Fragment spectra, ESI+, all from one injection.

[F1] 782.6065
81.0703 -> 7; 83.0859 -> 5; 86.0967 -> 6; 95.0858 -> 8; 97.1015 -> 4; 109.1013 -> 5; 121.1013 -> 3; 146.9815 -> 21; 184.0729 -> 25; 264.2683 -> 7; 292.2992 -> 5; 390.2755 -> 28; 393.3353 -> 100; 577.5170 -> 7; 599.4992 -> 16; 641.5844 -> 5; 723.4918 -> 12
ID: Fragments: 184.0729 C5H15NO4P+, 95.0858 C7H11+. The ion is C45H85NO7P+. Retention 12.8 min. Collision energy 25.

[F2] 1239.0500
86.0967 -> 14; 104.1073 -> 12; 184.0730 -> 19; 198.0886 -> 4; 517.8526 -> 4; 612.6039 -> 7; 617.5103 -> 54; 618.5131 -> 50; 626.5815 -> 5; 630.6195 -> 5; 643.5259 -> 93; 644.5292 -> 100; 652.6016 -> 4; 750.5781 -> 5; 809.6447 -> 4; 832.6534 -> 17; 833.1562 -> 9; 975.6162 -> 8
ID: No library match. Formula: undetermined. Fragments with one fitting formula: 104.1073 C5H14NO+, 86.0967 C5H12N+. Retention 12.8 min. Collision energy 25.

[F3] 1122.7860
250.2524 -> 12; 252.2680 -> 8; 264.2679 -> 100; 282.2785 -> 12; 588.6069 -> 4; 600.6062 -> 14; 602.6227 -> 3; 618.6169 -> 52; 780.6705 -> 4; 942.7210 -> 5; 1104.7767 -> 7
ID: Likely formula C59H111NO18 ([M+H]+, ion C59H112NO18+). Class: Sphingolipids. Retention 12.9 min. Collision energy 25.
Candidates for C59H111NO18 [M+H]+, with the chance of each: CCCCCCCCCCCCCC=CC(O)C(COC1OC(CO)C(OC2OC(CO)C(OC3OC(CO)C(O)C(O)C3O)C(O)C2O)C(O)C1O)NC(=O)CCCCCCCCCCCCCCCCCCCCCC 12%; iGb3Cer d18:1/23:0, CCCCCCCCCCCCCC=CC(O)C(COC1OC(CO)C(OC2OC(CO)C(O)C(OC3OC(CO)C(O)C(O)C3O)C2O)C(O)C1O)NC(=O)CCCCCCCCCCCCCCCCCCCCCC 10%; CCCCCCCCCCCCCC=CC(O)C(COC1OC(COC2OC(CO)C(OC3OC(CO)C(O)C(O)C3O)C(O)C2O)C(O)C(O)C1O)NC(=O)CCCCCCCCCCCCCCCCCCCCCC (in silico) 9%; CCCCCCCCCCCCCCC=CC(O)C(COC1OC(COC2OC(CO)C(OC3OC(CO)C(O)C(O)C3O)C(O)C2O)C(O)C(O)C1O)NC(=O)CCCCCCCCCCCCCCCCCCCCC 3%; other 66%

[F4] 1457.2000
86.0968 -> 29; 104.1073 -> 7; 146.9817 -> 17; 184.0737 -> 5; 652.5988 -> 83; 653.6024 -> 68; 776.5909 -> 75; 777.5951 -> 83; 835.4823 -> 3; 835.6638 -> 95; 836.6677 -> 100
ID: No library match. Formula: undetermined. Fragments with one fitting formula: 104.1073 C5H14NO+, 86.0968 C5H12N+. Retention 12.9 min. Collision energy 25.

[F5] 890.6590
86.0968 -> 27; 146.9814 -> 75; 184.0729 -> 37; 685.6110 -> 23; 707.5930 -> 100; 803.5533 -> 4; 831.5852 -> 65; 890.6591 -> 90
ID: The ion is C50H94NNaO8P+. Retention 13.0 min. Collision energy 25.

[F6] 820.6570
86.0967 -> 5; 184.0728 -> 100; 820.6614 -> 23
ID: Ion formula probably C47H92NNaO6P+. Another ion of the same compound would help confirm this. Retention 13.0 min. Collision energy 25.

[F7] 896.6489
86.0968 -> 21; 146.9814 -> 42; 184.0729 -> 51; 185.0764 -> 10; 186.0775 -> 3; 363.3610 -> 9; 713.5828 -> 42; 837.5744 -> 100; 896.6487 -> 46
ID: Assigned ions: 363.3610 C23H48NaO+, 146.9814 C2H5NaO4P+, 86.0968 C5H12N+. The ion is C52H92NNaO7P+. Class: Glycerophospholipids. Retention 13.0 min. Collision energy 25.

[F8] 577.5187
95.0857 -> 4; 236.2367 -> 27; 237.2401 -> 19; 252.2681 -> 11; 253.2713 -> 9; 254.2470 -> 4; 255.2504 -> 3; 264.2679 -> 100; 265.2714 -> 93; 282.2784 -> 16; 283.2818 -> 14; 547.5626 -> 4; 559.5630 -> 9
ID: Ion formula probably C37H69O4+. The call may need more than this one scan. Some main peaks are unassigned, so the spectrum may be mixed. The spectrum may be mixed. Retention 13.0 min. Collision energy 25.

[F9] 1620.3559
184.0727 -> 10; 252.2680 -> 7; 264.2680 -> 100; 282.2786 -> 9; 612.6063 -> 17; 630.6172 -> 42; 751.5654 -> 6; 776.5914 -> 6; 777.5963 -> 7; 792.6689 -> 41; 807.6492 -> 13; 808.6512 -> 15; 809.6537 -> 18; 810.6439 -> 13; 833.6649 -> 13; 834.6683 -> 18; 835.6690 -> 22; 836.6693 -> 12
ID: Ion formula probably C96H183N2O16+. Another ion of the same compound would help confirm this. Some main peaks are unassigned, so the spectrum may be mixed. Retention 13.1 min. Collision energy 25.

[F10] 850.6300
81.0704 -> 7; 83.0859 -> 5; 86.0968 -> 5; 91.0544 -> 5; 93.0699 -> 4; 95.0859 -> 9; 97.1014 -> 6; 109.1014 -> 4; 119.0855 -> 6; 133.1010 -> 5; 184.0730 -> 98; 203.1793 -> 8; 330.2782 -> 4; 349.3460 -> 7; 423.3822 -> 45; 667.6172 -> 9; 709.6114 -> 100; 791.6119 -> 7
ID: Fragments: 667.6172 C42H84O3P+, 423.3822 C27H51O3+, 184.0730 C5H15NO4P+. The ion is C49H89NO8P+. Class: Glycerophospholipids. Retention 13.1 min. Collision energy 25.

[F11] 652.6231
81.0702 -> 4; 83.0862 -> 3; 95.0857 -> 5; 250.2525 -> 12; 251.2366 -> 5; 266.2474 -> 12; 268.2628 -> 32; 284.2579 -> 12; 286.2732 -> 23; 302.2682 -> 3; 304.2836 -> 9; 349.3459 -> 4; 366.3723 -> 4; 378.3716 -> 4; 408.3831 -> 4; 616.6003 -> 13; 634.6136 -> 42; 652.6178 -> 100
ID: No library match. Formula: undetermined. Mass differences fit H2O to 634.6136. Fragments with one fitting formula: 95.0857 C7H11+, 81.0702 C6H9+. Retention 13.2 min. Collision energy 25.

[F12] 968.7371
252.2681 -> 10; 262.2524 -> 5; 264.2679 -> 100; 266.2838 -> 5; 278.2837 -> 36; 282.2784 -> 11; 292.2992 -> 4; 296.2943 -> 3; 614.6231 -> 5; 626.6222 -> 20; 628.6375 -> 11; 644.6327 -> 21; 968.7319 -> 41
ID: Ion formula probably C55H102NO12+. Another ion of the same compound would help confirm this. Retention 13.2 min. Collision energy 25.

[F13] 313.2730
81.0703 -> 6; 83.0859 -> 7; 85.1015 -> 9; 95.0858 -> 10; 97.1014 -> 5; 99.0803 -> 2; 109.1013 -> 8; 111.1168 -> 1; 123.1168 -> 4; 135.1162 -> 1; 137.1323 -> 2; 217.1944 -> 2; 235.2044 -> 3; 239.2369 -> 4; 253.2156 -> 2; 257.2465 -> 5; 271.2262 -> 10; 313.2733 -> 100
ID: Probably MG 16:0, C19H38O4, as [M+H-H2O]+. Retention 13.2 min. Collision energy 25.

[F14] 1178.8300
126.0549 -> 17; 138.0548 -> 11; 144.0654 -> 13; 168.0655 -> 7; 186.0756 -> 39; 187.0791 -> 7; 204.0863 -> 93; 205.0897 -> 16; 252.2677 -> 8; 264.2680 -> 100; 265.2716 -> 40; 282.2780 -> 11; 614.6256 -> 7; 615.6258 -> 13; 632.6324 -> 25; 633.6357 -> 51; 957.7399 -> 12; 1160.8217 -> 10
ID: Tentatively CCCCCCCCCCCCCC=CC(O)C(COC1OC(CO)C(OC2OC(CO)C(O)C(OC3OC(CO)C(O)C(O)C3NC(C)=O)C2O)C(O)C1O)NC(=O)CCCCCCCCCCCCCCCCCCCCCCC or a related isomer (C62H116N2O18, [M+H]+). Class: Sphingolipids. What was isolated is the M+1 isotope of that ion. Retention 13.3 min. Collision energy 25.

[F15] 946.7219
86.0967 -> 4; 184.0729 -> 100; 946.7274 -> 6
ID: Assigned ions: 184.0729 C5H15NO4P+, 86.0967 C5H12N+. Likely formula C56H100NO8P ([M+H]+, ion C56H101NO8P+). Retention 13.4 min. Collision energy 25.

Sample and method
Species: Homo sapiens
MS platform: ABI Sciex 6600 TripleTOF
Run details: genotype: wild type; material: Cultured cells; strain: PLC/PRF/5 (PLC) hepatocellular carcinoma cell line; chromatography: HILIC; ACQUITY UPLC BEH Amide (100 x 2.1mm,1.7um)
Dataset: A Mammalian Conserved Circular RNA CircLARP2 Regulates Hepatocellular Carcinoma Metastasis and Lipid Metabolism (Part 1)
